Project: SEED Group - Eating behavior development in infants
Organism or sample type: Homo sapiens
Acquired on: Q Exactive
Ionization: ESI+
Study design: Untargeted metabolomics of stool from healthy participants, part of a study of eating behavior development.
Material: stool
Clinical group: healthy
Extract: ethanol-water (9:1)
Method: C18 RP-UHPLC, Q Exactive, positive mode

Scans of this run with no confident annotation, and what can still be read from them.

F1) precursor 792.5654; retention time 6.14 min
[57.0703, 0.137] C4H9+,
[59.0495, 0.014],
[69.0701, 0.010],
[71.0858, 0.176] C5H11+,
[73.0289, 0.011],
[73.0650, 0.061] C4H9O+,
[79.0543, 0.011],
[81.0337, 0.015],
[83.0855, 0.022],
[85.1012, 0.193] C6H13+,
[87.0441, 0.154] C4H7O2+,
[89.0597, 1.000] C4H9O2+,
[90.0629, 0.019],
[91.0541, 0.011],
[99.1167, 0.027],
[107.0702, 0.018],
[117.0909, 0.077] C6H13O2+,
[131.0702, 0.035],
[133.0858, 0.488],
[134.0892, 0.015],
[135.1014, 0.013],
[141.1637, 0.030],
[161.1168, 0.014],
[175.0965, 0.016],
[177.1121, 0.115] C8H17O4+,
[221.1381, 0.021],
[273.2423, 0.011],
[447.3469, 0.041]
Result: Likely CCCCCCCCCCOCCOCCOCCOCCOCCOCCOCCOCCOCCOCCOCCOCCOCCOCCO or a close isomer (C38H78O15, [M+NH4]+). Likely class: Organooxygen compounds.
Possible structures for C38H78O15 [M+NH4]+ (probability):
- CCCCCCCCCCOCCOCCOCCOCCOCCOCCOCCOCCOCCOCCOCCOCCOCCOCCO, p=0.71
- other, p=0.29

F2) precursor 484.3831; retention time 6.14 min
[57.0703, 0.110] C4H9+,
[71.0858, 0.140] C5H11+,
[73.0650, 0.018],
[83.0856, 0.011],
[85.1012, 0.152] C6H13+,
[87.0441, 0.035],
[89.0597, 1.000] C4H9O2+,
[90.0630, 0.020],
[99.1167, 0.020],
[117.0909, 0.017],
[131.0703, 0.011],
[133.0858, 0.594],
[134.0892, 0.017],
[141.1637, 0.023],
[177.1120, 0.153] C8H17O4+,
[221.1385, 0.027],
[239.1489, 0.024],
[273.2421, 0.014],
[283.1746, 0.026],
[327.2008, 0.161] C14H31O8+ (C10H23N lost),
[328.2048, 0.011],
[447.3464, 0.012],
[467.3572, 0.033]
Result: [M+NH4]+ of C24H50O8; a weak lead is CCCCCCCCCCOCCOCCOCCOCCOCCOCCOCCO or something close to it. Likely class: Organooxygen compounds.
Possible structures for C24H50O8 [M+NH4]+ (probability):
- CCCCCCCCCCOCCOCCOCCOCCOCCOCCOCCO, p=0.68
- other, p=0.32

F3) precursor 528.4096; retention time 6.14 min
[57.0703, 0.115] C4H9+,
[71.0858, 0.149] C5H11+,
[73.0650, 0.024],
[83.0856, 0.015],
[85.1012, 0.165] C6H13+,
[87.0440, 0.045] C4H7O2+,
[89.0597, 1.000] C4H9O2+,
[90.0630, 0.017],
[99.1168, 0.022],
[117.0909, 0.023],
[131.0702, 0.017],
[133.0859, 0.551],
[134.0892, 0.015],
[141.1635, 0.026],
[177.1121, 0.151] C8H17O4+,
[221.1385, 0.028],
[283.1744, 0.017],
[327.2010, 0.019],
[371.2275, 0.083] C16H35O9+ (C10H23N lost),
[447.3461, 0.014],
[511.3838, 0.020]
Result: Likely CCCCCCCCCCOCCOCCOCCOCCOCCOCCOCCOCCO or a close isomer (C26H54O9, [M+NH4]+). Likely class: Organooxygen compounds.
Possible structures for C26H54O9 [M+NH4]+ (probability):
- CCCCCCCCCCOCCOCCOCCOCCOCCOCCOCCOCCO, p=0.71
- other, p=0.29

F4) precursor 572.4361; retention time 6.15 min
[57.0703, 0.133] C4H9+,
[71.0858, 0.159] C5H11+,
[73.0650, 0.037],
[83.0856, 0.014],
[85.1012, 0.172] C6H13+,
[87.0440, 0.056] C4H7O2+,
[89.0597, 1.000] C4H9O2+,
[90.0630, 0.019],
[99.1167, 0.023],
[117.0909, 0.031],
[131.0703, 0.021],
[133.0858, 0.515],
[134.0890, 0.013],
[141.1636, 0.029],
[175.0963, 0.010],
[177.1120, 0.143] C8H17O4+,
[221.1383, 0.028],
[273.2414, 0.012],
[283.1742, 0.011],
[327.2016, 0.011],
[371.2276, 0.011],
[415.2536, 0.040],
[447.3460, 0.013],
[555.4101, 0.011]
Result: [M+NH4]+ of C28H58O10; a weak lead is CCCCCCCCCCOCCOCCOCCOCCOCCOCCOCCOCCOCCO or something close to it. Likely class: Organooxygen compounds.
Possible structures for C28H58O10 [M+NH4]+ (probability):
- CCCCCCCCCCOCCOCCOCCOCCOCCOCCOCCOCCOCCO, p=0.54
- CC(C)CCCCCCCOCCOCCOCCOCCOCCOCCOCCOCCOCCO, p=0.04
- other, p=0.42

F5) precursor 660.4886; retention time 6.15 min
[57.0703, 0.152] C4H9+,
[71.0858, 0.186] C5H11+,
[73.0650, 0.055] C4H9O+,
[83.0856, 0.018],
[85.1012, 0.191] C6H13+,
[87.0441, 0.098] C4H7O2+,
[89.0597, 1.000] C4H9O2+,
[90.0629, 0.019],
[99.1169, 0.025],
[107.0701, 0.014],
[117.0909, 0.051] C6H13O2+,
[131.0703, 0.027],
[133.0859, 0.513],
[134.0893, 0.017],
[141.1636, 0.027],
[161.1178, 0.010],
[175.0968, 0.017],
[177.1121, 0.133] C8H17O4+,
[221.1386, 0.026],
[273.2422, 0.014],
[447.3476, 0.018]
Result: [M+NH4]+ of C32H66O12; a weak lead is CCCCCCCCCCOCCOCCOCCOCCOCCOCCOCCOCCOCCOCCOCCO or something close to it. Likely class: Organooxygen compounds.
Possible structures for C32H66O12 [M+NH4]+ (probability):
- CCCCCCCCCCOCCOCCOCCOCCOCCOCCOCCOCCOCCOCCOCCO, p=0.61
- other, p=0.39

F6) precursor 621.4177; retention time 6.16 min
[60.0812, 0.023],
[67.0546, 0.016] C5H7+,
[71.0857, 0.009] C5H11+,
[73.0287, 0.009] C3H5O2+,
[79.0543, 0.010] C6H7+,
[81.0700, 0.016] C6H9+,
[84.0809, 0.009],
[85.0284, 0.115] C4H5O2+,
[87.0440, 0.013] C4H7O2+,
[89.0597, 0.052] C4H9O2+,
[91.0541, 0.016] C7H7+,
[93.0698, 0.015] C7H9+,
[95.0856, 0.017] C7H11+,
[105.0694, 0.017] C8H9+,
[107.0853, 0.009] C8H11+,
[119.0854, 0.019] C9H11+,
[121.1011, 0.011] C9H13+,
[130.0860, 0.024],
[133.0858, 0.023],
[133.1007, 0.015],
[144.1017, 0.018],
[147.1164, 0.009] C11H15+,
[189.1642, 0.015] C14H21+,
[212.0371, 0.009],
[426.2664, 0.046],
[621.4183, 1.000] C30H62NaO11+ (precursor)
Result: [M+Na]+ of C30H62O11; a weak lead is CCCCCCCCCCOCCOCCOCCOCCOCCOCCOCCOCCOCCOCCO or something close to it. This scan alone may not settle the call.
Possible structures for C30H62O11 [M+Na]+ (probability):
- CCCCCCCCCCOCCOCCOCCOCCOCCOCCOCCOCCOCCOCCO, p=0.62
- other, p=0.38

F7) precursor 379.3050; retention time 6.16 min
[57.0703, 0.139] C4H9+,
[71.0858, 0.156] C5H11+,
[73.0650, 0.011],
[83.0857, 0.012],
[85.1012, 0.150] C6H13+,
[87.0440, 0.019],
[89.0597, 1.000] C4H9O2+,
[90.0629, 0.017],
[99.1167, 0.011],
[107.0703, 0.024],
[133.0858, 0.514],
[134.0893, 0.016],
[151.0964, 0.050] C6H15O4+,
[177.1119, 0.068] C8H17O4+,
[195.1225, 0.039],
[239.1488, 0.173] C10H23O6+ (C10H20 lost)
Result: [M+H]+ of C20H42O6; a weak lead is 2-[2-[2-[2-(2-decoxyethoxy)ethoxy]ethoxy]ethoxy]ethanol, CCCCCCCCCCOCCOCCOCCOCCOCCO or something close to it. Likely class: Organooxygen compounds.
Possible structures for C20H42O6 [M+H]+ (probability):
- 2-[2-[2-[2-(2-decoxyethoxy)ethoxy]ethoxy]ethoxy]ethanol, CCCCCCCCCCOCCOCCOCCOCCOCCO, p=0.63
- CCCCCCC(C)CCOCCOCCOCCOCCOCCO, p=0.03
- other, p=0.34

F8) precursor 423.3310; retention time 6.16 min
[57.0703, 0.149] C4H9+,
[71.0858, 0.163] C5H11+,
[73.0649, 0.023],
[83.0856, 0.012],
[85.1012, 0.150] C6H13+,
[87.0441, 0.027],
[89.0597, 1.000] C4H9O2+,
[90.0630, 0.026],
[99.1166, 0.012],
[107.0702, 0.022],
[133.0858, 0.450],
[134.0889, 0.011],
[151.0963, 0.013],
[177.1122, 0.089] C8H17O4+,
[195.1228, 0.020],
[239.1487, 0.031],
[283.1746, 0.071] C12H27O7+ (C10H20 lost),
[363.1770, 0.014]
Result: [M+H]+ of C22H46O7; a weak lead is CCCCCCCCCCOCCOCCOCCOCCOCCOCCO or something close to it. Likely class: Organooxygen compounds.
Possible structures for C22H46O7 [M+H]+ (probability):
- CCCCCCCCCCOCCOCCOCCOCCOCCOCCO, p=0.60
- other, p=0.40

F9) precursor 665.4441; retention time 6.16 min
[55.0547, 0.021] C4H7+,
[57.0704, 0.019] C4H9+,
[67.0545, 0.058] C5H7+,
[69.0701, 0.019] C5H9+,
[71.0858, 0.025] C5H11+,
[73.0285, 0.021] C3H5O2+,
[79.0543, 0.036] C6H7+,
[81.0699, 0.052] C6H9+,
[87.0441, 0.048] C4H7O2+,
[89.0597, 0.135] C4H9O2+,
[91.0541, 0.047] C7H7+,
[93.0698, 0.053] C7H9+,
[95.0855, 0.041] C7H11+,
[105.0697, 0.044] C8H9+,
[107.0854, 0.021] C8H11+,
[109.1014, 0.020] C8H13+,
[117.0697, 0.048] C9H9+,
[119.0852, 0.032] C9H11+,
[129.0699, 0.054] C10H9+,
[131.0852, 0.041] C10H11+,
[133.0858, 0.065],
[133.1010, 0.022],
[135.1167, 0.019] C10H15+,
[143.0854, 0.066] C11H11+,
[145.1014, 0.033] C11H13+,
[147.1168, 0.019] C11H15+,
[157.1013, 0.053] C12H13+,
[159.1169, 0.023] C12H15+,
[171.1164, 0.047] C13H15+,
[173.1326, 0.020] C13H17+,
[185.1325, 0.033] C14H17+,
[227.1794, 0.209] C17H23+,
[228.1825, 0.101],
[287.2000, 0.068] C19H27O2+,
[288.2040, 0.034],
[665.4445, 1.000] C32H66NaO12+ (precursor)
Result: [M+Na]+ of C32H66O12; a weak lead is CCCCCCCCCCOCCOCCOCCOCCOCCOCCOCCOCCOCCOCCOCCO or something close to it. Likely class: Organooxygen compounds. Another ion of the same compound would help confirm this.

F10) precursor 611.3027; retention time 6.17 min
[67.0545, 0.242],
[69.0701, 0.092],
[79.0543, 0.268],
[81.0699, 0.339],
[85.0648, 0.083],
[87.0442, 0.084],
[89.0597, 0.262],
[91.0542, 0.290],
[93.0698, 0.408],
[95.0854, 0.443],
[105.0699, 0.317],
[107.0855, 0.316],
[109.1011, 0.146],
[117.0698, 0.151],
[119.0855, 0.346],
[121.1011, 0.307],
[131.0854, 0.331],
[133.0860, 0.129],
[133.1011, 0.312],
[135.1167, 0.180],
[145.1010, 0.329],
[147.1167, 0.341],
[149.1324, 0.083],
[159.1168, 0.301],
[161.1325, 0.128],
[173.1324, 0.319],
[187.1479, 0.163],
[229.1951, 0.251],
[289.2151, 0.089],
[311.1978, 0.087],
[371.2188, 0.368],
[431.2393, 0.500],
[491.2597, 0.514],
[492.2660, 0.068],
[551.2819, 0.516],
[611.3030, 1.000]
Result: Losses from the precursor: C2H4O2 to 551.2819, C6H12O6 to 431.2393. Low-mass fragments fit 173.1324 C13H17+, 161.1325 C12H17+, 159.1168 C12H15+, 149.1324 C11H17+, 147.1167 C11H15+, 145.1010 C11H13+, 135.1167 C10H15+, 131.0854 C10H11+, 121.1011 C9H13+, 119.0855 C9H11+, 117.0698 C9H9+, 109.1011 C8H13+, 107.0855 C8H11+, 105.0699 C8H9+, 95.0854 C7H11+, 93.0698 C7H9+, 91.0542 C7H7+, 89.0597 C4H9O2+, 87.0442 C4H7O2+, 85.0648 C5H9O+, 81.0699 C6H9+, 79.0543 C6H7+, 69.0701 C5H9+, 67.0545 C5H7+. Possible markers: 91.0542 (benzyl or tropylium), 89.0597 (polyethylene glycol unit). Ranked ion formulas (unconfirmed): C29H48NaO12+, score 0.23. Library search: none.

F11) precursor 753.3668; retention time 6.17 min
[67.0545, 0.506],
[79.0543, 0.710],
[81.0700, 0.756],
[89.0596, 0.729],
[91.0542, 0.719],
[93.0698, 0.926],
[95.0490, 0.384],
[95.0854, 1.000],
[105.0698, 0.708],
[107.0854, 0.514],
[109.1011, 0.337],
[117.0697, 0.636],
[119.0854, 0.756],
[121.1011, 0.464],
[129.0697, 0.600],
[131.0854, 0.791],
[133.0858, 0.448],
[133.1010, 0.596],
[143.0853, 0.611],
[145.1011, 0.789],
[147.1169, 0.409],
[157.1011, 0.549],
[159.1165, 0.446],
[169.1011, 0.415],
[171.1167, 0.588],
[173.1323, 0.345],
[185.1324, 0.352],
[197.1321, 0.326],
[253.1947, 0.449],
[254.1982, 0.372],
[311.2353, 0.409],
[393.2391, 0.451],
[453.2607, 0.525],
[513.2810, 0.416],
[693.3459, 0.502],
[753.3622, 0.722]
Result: Losses from the precursor: C2H4O2 to 693.3459. Ranked ion formulas (unconfirmed): C38H57O15+, score 0.62. Top candidate: [M+H]+ of C38H56O15. Under C38H57O15+: main product ions: 693.3459 C36H53O13+, 253.1947 C19H25+, 197.1321 C15H17+, 185.1324 C14H17+, 173.1323 C13H17+, 171.1167 C13H15+, 169.1011 C13H13+, 159.1165 C12H15+, 157.1011 C12H13+, 147.1169 C11H15+, 145.1011 C11H13+, 143.0853 C11H11+, 131.0854 C10H11+, 129.0697 C10H9+, 121.1011 C9H13+, 119.0854 C9H11+, 117.0697 C9H9+, 109.1011 C8H13+, 107.0854 C8H11+, 105.0698 C8H9+, 95.0854 C7H11+, 95.0490 C6H7O+, 93.0698 C7H9+, 91.0542 C7H7+, 89.0596 C4H9O2+, 81.0700 C6H9+, 79.0543 C6H7+, 67.0545 C5H7+. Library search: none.

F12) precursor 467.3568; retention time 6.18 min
[55.0547, 0.013],
[57.0703, 0.188] C4H9+,
[60.0811, 0.019],
[69.0702, 0.021],
[71.0857, 0.221] C5H11+,
[73.0650, 0.052] C4H9O+,
[81.0700, 0.017],
[83.0856, 0.030],
[85.0284, 0.058] C4H5O2+,
[85.1012, 0.239] C6H13+,
[87.0440, 0.041] C4H7O2+,
[89.0597, 1.000] C4H9O2+,
[90.0628, 0.018],
[95.0856, 0.012],
[97.1011, 0.018],
[99.1167, 0.018],
[107.0703, 0.022],
[117.0908, 0.034],
[133.0858, 0.406],
[141.1639, 0.024],
[177.1119, 0.080] C8H17O4+,
[185.1899, 0.013],
[229.2161, 0.016],
[239.1487, 0.013],
[283.1748, 0.017],
[327.2006, 0.018],
[347.2199, 0.011],
[385.1782, 0.026],
[407.2387, 0.012],
[444.2152, 0.031],
[447.3463, 0.047],
[448.3502, 0.011]
Result: [M+H]+ of C24H50O8; a weak lead is CCCCCCCCCCOCCOCCOCCOCCOCCOCCOCCO or something close to it. Likely class: Organooxygen compounds.
Possible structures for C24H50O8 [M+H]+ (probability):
- CCCCCCCCCCOCCOCCOCCOCCOCCOCCOCCO, p=0.55
- other, p=0.45

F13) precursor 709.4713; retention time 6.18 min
[57.0703, 0.125] C4H9+,
[67.0544, 0.133] C5H7+,
[71.0493, 0.105] C4H7O+,
[71.0856, 0.160] C5H11+,
[73.0286, 0.181] C3H5O2+,
[79.0543, 0.175] C6H7+,
[81.0701, 0.224] C6H9+,
[85.1012, 0.104] C6H13+,
[87.0440, 0.387] C4H7O2+,
[89.0597, 0.808] C4H9O2+,
[91.0542, 0.167] C7H7+,
[93.0696, 0.196] C7H9+,
[95.0490, 0.080] C6H7O+,
[95.0854, 0.204] C7H11+,
[105.0698, 0.186] C8H9+,
[107.0851, 0.150] C8H11+,
[117.0700, 0.128] C9H9+,
[119.0856, 0.226] C9H11+,
[121.1011, 0.083] C9H13+,
[131.0852, 0.193] C10H11+,
[133.0857, 0.452],
[133.1008, 0.141],
[143.0854, 0.101] C11H11+,
[145.1012, 0.121] C11H13+,
[147.1166, 0.127] C11H15+,
[157.1012, 0.101] C12H13+,
[159.1172, 0.135] C12H15+,
[171.1168, 0.096] C13H15+,
[177.1123, 0.128] C8H17O4+,
[321.2419, 0.086] C20H33O3+,
[409.2348, 0.093],
[447.3459, 0.091],
[469.2565, 0.121],
[529.2775, 0.113],
[649.3198, 0.091],
[709.4691, 1.000] C34H70NaO13+ (precursor)
Result: Ion C34H70NaO13+, likely [M+Na]+ of C34H70O13; structure open. Another ion of the same compound would help confirm this.

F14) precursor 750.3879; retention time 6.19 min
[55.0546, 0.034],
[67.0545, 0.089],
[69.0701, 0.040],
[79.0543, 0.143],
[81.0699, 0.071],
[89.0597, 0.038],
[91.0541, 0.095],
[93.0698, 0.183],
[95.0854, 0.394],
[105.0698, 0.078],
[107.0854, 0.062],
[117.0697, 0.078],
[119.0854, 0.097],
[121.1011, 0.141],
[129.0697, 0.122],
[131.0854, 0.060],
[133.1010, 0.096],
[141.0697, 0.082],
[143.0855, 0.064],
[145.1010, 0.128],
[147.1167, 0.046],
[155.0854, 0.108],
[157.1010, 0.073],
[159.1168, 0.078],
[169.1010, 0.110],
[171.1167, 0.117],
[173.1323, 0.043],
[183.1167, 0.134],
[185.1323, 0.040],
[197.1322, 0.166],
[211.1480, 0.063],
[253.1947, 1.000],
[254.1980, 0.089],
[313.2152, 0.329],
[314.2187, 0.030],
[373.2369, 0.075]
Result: Low-mass fragments fit 171.1167 C13H15+, 169.1010 C13H13+, 159.1168 C12H15+, 157.1010 C12H13+, 155.0854 C12H11+, 145.1010 C11H13+, 143.0855 C11H11+, 141.0697 C11H9+, 131.0854 C10H11+, 129.0697 C10H9+, 121.1011 C9H13+, 119.0854 C9H11+, 117.0697 C9H9+, 107.0854 C8H11+, 105.0698 C8H9+, 95.0854 C7H11+, 93.0698 C7H9+, 91.0541 C7H7+, 81.0699 C6H9+, 79.0543 C6H7+, 67.0545 C5H7+. Ranked ion formulas (unconfirmed): C35H60NO16+, score 0.33. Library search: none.

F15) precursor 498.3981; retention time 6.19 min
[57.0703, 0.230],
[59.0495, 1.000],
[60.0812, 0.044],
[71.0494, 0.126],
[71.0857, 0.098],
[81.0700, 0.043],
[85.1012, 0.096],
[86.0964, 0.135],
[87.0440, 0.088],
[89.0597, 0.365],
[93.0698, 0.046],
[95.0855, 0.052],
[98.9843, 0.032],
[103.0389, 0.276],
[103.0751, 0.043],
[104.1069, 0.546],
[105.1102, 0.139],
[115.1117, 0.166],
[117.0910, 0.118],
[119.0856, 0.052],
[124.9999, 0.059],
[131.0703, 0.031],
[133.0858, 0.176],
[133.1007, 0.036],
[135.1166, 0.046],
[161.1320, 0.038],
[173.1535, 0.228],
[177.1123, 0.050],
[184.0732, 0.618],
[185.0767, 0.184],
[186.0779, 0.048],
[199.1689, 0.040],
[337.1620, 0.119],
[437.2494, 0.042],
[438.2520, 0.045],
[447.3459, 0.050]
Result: Low-mass fragments fit 173.1535 C10H21O2+, 119.0856 C9H11+, 117.0910 C6H13O2+, 115.1117 C7H15O+, 104.1069 C5H14NO+, 103.0389 C4H7O3+, 95.0855 C7H11+, 89.0597 C4H9O2+, 87.0440 C4H7O2+, 86.0964 C5H12N+, 85.1012 C6H13+, 71.0857 C5H11+, 71.0494 C4H7O+, 59.0495 C3H7O+, 57.0703 C4H9+. Possible markers: 104.1069 (choline), 89.0597 (polyethylene glycol unit). Formula: undetermined. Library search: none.

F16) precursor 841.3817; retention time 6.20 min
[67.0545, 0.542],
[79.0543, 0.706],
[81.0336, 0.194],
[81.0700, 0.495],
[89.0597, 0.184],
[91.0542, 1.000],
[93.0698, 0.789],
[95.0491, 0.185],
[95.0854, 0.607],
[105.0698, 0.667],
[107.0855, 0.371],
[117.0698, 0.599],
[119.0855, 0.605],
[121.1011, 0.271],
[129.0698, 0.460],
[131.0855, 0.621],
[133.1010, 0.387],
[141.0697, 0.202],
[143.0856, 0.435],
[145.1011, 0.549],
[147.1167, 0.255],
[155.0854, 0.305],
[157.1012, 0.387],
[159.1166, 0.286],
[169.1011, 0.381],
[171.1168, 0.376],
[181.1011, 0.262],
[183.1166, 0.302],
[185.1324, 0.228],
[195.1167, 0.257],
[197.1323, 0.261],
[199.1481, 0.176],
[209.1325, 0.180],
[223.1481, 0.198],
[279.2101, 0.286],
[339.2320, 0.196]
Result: Low-mass fragments fit 171.1168 C13H15+, 169.1011 C13H13+, 159.1166 C12H15+, 157.1012 C12H13+, 155.0854 C12H11+, 147.1167 C11H15+, 145.1011 C11H13+, 143.0856 C11H11+, 141.0697 C11H9+, 131.0855 C10H11+, 129.0698 C10H9+, 121.1011 C9H13+, 119.0855 C9H11+, 117.0698 C9H9+, 107.0855 C8H11+, 105.0698 C8H9+, 95.0854 C7H11+, 95.0491 C6H7O+, 93.0698 C7H9+, 91.0542 C7H7+, 89.0597 C4H9O2+, 81.0700 C6H9+, 81.0336 C5H5O+, 79.0543 C6H7+, 67.0545 C5H7+. Possible markers: 91.0542 (benzyl or tropylium), 89.0597 (polyethylene glycol unit). Formula: undetermined. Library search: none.
